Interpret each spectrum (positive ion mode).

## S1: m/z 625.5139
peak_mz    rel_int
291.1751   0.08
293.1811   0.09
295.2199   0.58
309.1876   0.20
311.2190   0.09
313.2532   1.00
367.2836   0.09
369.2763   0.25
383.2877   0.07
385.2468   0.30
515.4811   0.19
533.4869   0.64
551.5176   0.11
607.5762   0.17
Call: Tentative composition C41H69O4+. This scan alone may not settle the call. Elutes at 3674 s.

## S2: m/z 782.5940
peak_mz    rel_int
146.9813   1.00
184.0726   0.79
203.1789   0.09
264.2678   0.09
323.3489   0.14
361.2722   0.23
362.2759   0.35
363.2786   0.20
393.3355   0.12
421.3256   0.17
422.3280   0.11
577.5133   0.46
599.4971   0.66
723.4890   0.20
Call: Not annotated. Elutes at 3669 s.

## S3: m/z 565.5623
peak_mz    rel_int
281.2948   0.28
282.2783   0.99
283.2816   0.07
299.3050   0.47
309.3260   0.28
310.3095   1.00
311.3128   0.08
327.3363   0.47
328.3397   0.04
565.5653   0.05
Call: Likely N-[2-(hexadecanoylamino)ethyl]octadecanamide, CCCCCCCCCCCCCCCCCC(=O)NCCNC(=O)CCCCCCCCCCCCCCC or a close isomer (C36H72N2O2, [M+H]+). Likely class: Fatty Acyls. Estimated probability 0.73. Elutes at 3620 s.
Peaks: 565.5653 = C36H73N2O2+ precursor; 327.3363 = C20H43N2O+; 310.3095 = C20H40NO+; 309.3260 = C20H41N2+; 299.3050 = C18H39N2O+; 282.2783 = C18H36NO+; 281.2948 = C18H37N2+
Chance of each structure for C36H72N2O2 [M+H]+: N-[2-(hexadecanoylamino)ethyl]octadecanamide, CCCCCCCCCCCCCCCCCC(=O)NCCNC(=O)CCCCCCCCCCCCCCC, p=0.73; other, p=0.27

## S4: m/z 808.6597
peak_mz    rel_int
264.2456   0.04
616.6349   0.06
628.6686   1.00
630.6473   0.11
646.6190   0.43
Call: The ion is C48H90NO8+. This scan alone may not settle the call. Elutes at 3630 s.

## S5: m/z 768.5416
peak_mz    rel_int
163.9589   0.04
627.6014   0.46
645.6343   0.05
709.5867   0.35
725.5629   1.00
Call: The ion is C41H80NNaO8P+. This scan alone may not settle the call. Some main peaks are unassigned, so the spectrum may be mixed. Elutes at 3546 s.

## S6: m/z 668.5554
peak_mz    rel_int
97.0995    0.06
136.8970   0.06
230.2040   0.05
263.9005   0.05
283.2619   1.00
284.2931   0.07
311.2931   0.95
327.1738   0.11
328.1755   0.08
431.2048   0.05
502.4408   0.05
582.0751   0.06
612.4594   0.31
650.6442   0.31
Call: Tentative composition C43H74NO4+. This scan alone may not settle the call. Estimated probability 0.79. Elutes at 3662 s.
Peaks: 311.2931 = C20H39O2+; 284.2931 = C18H38NO+; 283.2619 = C18H35O2+

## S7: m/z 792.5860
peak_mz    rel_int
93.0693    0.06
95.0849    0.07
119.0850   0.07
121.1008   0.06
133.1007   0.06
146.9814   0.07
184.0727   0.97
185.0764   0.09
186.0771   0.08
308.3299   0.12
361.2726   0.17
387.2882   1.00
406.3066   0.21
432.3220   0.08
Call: Tentative composition C46H83NO7P+. Estimated probability 0.80. Elutes at 3602 s.
Peaks: 432.3220 = C23H47NO4P+; 406.3066 = C21H45NO4P+; 387.2882 = C25H39O3+; 361.2726 = C23H37O3+; 308.3299 = C21H42N+; 184.0727 = C5H15NO4P+; 133.1007 = C10H13+; 121.1008 = C9H13+; 119.0850 = C9H11+; 95.0849 = C7H11+; 93.0693 = C7H9+

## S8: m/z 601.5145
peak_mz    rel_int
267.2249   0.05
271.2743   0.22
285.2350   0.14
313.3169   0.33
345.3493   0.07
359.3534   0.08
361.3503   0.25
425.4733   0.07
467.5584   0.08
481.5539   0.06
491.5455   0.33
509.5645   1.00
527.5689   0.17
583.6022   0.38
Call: Tentative composition C39H69O4+. Some main peaks are unassigned, so the spectrum may be mixed. Elutes at 3687 s.

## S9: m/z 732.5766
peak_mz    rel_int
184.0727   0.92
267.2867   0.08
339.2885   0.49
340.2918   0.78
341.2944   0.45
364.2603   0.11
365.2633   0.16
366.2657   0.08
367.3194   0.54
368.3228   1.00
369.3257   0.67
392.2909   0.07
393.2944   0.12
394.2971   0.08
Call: Unassigned. Elutes at 3628 s.

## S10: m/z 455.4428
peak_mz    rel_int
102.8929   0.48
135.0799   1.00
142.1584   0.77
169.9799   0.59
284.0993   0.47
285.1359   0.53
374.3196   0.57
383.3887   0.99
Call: Tentative composition C29H59O3+. Elutes at 3591 s.

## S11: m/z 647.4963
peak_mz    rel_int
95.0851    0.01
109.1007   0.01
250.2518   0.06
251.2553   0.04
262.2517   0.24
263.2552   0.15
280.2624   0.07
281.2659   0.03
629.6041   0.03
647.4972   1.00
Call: Tentative composition C41H68NaO4+. This ion alone may not settle the call. Elutes at 3677 s.

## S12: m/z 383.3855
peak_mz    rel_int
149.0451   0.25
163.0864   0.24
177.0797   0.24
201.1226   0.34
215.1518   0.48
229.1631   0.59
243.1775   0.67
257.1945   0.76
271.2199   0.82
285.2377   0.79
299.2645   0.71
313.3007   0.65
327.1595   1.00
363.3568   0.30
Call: Tentative composition C25H51O2+. This scan alone may not settle the call. Some main peaks are unassigned, so the spectrum may be mixed. Elutes at 3591 s.

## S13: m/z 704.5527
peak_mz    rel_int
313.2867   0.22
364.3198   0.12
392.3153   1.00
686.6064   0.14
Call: The ion is C39H79NO7P+. This scan alone may not settle the call. Elutes at 3616 s.

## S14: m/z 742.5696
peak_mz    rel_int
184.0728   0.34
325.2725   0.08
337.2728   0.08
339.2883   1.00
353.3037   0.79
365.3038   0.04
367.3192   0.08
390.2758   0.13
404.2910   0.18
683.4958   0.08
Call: Tentative composition C42H81NO7P+. Elutes at 3567 s.
Peaks: 683.4958 = C39H72O7P+ loss of C3H9N; 404.2910 = C21H43NO4P+; 390.2758 = C20H41NO4P+; 367.3192 = C23H43O3+; 365.3038 = C23H41O3+; 353.3037 = C22H41O3+; 339.2883 = C21H39O3+; 337.2728 = C21H37O3+; 325.2725 = C20H37O3+; 184.0728 = C5H15NO4P+

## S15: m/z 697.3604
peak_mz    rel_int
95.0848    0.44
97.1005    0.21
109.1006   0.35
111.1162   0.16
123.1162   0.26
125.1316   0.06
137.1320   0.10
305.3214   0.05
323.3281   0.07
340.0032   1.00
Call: Low-mass fragments fit 137.1320 C10H17+, 125.1316 C9H17+, 123.1162 C9H15+, 111.1162 C8H15+, 109.1006 C8H13+, 97.1005 C7H13+, 95.0848 C7H11+. Elutes at 3568 s.

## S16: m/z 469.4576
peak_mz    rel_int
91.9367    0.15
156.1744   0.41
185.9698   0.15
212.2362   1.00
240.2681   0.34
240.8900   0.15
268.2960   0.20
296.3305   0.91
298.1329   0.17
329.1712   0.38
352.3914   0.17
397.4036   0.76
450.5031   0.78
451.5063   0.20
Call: Tentative composition C30H61O3+. This scan alone may not settle the call. Elutes at 3683 s.

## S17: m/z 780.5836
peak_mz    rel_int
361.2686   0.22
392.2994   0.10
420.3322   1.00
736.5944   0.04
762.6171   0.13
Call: The ion is C45H83NO7P+. This scan alone may not settle the call. Elutes at 3698 s.

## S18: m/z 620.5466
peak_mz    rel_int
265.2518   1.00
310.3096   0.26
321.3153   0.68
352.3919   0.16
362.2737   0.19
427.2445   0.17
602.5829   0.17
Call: Candidate ion formulas, none certain: C41H70N3O+ 0.11. Elutes at 3694 s.

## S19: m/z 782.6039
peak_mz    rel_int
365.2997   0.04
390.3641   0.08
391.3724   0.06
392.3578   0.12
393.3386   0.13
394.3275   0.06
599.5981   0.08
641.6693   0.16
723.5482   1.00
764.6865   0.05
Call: Tentative composition C45H85NO7P+. This scan alone may not settle the call. Some main peaks are unassigned, so the spectrum may be mixed. Elutes at 3605 s.

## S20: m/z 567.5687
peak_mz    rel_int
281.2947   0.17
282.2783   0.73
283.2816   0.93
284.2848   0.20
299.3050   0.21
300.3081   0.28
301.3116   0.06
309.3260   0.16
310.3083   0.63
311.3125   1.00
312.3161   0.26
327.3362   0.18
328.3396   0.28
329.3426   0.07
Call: The ion is C36H73N2O2+. What was isolated is the M+2 isotope of that ion. Elutes at 3625 s.

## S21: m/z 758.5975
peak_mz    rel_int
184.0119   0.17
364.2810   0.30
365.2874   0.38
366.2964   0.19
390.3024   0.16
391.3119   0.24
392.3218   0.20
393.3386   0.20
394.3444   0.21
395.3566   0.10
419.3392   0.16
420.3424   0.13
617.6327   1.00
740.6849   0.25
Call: Tentative composition C43H85NO7P+. This scan alone may not settle the call. Elutes at 3666 s.

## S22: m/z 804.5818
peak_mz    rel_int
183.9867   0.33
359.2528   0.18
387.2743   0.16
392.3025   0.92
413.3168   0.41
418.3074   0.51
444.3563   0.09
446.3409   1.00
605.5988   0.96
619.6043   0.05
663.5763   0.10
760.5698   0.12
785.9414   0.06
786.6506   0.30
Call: Tentative composition C47H83NO7P+. Likely class: Glycerophospholipids. This scan alone may not settle the call. Estimated probability 0.88. Elutes at 3577 s.
Peaks: 605.5988 = C44H77+; 413.3168 = C24H46O3P+

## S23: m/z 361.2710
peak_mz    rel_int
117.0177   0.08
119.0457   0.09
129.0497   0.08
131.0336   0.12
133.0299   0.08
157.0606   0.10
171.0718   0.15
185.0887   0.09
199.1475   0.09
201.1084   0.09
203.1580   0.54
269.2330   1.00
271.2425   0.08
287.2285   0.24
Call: Tentative composition C23H37O3+. Some main peaks are unassigned, so the spectrum may be mixed. Elutes at 3682 s.

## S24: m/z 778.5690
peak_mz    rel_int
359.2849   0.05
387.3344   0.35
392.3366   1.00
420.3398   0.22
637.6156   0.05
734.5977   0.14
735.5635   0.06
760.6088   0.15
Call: Tentative composition C45H81NO7P+. Elutes at 3589 s.

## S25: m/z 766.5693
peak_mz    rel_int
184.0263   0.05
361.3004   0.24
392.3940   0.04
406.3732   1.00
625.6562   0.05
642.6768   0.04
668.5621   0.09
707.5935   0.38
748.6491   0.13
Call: Tentative composition C44H81NO7P+. This scan alone may not settle the call. Elutes at 3609 s.

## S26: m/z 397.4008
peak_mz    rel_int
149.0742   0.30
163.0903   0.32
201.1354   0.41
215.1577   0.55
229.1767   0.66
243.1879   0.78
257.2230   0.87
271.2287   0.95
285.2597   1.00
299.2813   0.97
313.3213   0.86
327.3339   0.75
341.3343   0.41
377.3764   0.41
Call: Tentative composition C26H53O2+. Some main peaks are unassigned, so the spectrum may be mixed. Elutes at 3683 s.

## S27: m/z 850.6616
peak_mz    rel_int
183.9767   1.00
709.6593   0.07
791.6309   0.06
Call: Tentative composition C50H93NO7P+. This scan alone may not settle the call. Estimated probability 0.78. Elutes at 3693 s.
Peaks: 791.6309 = C48H88O6P+ loss of C2H5NO; 709.6593 = C45H90O3P+

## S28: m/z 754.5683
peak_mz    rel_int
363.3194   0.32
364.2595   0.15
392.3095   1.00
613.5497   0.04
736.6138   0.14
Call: Tentative composition C43H81NO7P+. This scan alone may not settle the call. Elutes at 3579 s.

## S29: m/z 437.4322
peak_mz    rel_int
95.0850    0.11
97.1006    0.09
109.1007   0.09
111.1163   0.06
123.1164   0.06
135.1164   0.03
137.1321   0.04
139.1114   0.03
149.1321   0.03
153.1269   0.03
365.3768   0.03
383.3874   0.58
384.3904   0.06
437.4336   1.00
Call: Tentative composition C29H57O2+. This ion alone may not settle the call. Estimated probability 0.55. Elutes at 3589 s.
Peaks: 437.4336 = C29H57O2+ precursor; 383.3874 = C25H51O2+ loss of C4H6; 365.3768 = C25H49O+ loss of C4H8O; 153.1269 = C10H17O+; 149.1321 = C11H17+; 139.1114 = C9H15O+; 137.1321 = C10H17+; 135.1164 = C10H15+; 123.1164 = C9H15+; 111.1163 = C8H15+; 109.1007 = C8H13+; 97.1006 = C7H13+; 95.0850 = C7H11+

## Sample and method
Organism or sample type: Homo sapiens
MS platform: LTQ Orbitrap Velos
Preparation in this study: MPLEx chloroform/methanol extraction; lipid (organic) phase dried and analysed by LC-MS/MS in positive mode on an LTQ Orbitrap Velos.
Sample: time: 24 hours; material: Calu-3 2B4 cells; method: lipidomics, positive mode; treatment: icMERS-CoV infection
Dataset: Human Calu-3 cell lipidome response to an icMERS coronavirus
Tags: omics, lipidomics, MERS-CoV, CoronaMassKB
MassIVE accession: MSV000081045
